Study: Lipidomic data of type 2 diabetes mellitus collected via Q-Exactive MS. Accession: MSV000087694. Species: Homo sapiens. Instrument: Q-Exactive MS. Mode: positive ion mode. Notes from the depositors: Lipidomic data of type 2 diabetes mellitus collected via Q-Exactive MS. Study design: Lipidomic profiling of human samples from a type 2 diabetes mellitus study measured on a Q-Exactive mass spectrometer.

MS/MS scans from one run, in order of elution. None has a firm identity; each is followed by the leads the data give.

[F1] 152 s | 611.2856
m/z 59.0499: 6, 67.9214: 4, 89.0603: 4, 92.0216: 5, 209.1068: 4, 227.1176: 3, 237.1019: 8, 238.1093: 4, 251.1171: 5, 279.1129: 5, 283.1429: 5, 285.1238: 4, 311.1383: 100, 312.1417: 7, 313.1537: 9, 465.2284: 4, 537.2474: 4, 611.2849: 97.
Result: Ion formula C35H39N4O6+; adduct and structure open.

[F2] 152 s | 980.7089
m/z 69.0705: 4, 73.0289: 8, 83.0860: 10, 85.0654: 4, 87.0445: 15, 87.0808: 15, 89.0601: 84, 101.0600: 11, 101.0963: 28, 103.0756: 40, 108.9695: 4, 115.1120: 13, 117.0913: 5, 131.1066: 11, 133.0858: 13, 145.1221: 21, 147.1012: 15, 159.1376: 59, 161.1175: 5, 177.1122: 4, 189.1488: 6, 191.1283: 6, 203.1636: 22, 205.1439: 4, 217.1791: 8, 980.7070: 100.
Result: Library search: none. Formula: undetermined. Small ions: 161.1175 C8H17O3+, 145.1221 C8H17O2+, 133.0858 C6H13O3+, 131.1066 C7H15O2+, 117.0913 C6H13O2+, 115.1120 C7H15O+, 103.0756 C5H11O2+, 101.0963 C6H13O+, 101.0600 C5H9O2+, 89.0601 C4H9O2+, 87.0808 C5H11O+, 87.0445 C4H7O2+, 83.0860 C6H11+, 73.0289 C3H5O2+. Often a marker: 133.0858 (polyethylene glycol unit), 89.0601 (polyethylene glycol unit); isomers are possible.

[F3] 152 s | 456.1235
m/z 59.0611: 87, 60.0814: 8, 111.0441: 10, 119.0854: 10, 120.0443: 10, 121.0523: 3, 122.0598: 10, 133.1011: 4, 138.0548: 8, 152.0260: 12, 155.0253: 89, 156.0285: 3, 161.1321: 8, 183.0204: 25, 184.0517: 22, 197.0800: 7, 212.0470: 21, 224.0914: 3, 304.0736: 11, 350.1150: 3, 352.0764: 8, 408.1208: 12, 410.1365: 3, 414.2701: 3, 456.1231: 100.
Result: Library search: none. Formula: undetermined. Mass differences fit CH4S to 408.1208. Small ions: 138.0548 C7H8NO2+, 120.0443 C7H6NO+, 119.0854 C9H11+, 111.0441 C6H7O2+, 60.0814 C3H10N+.
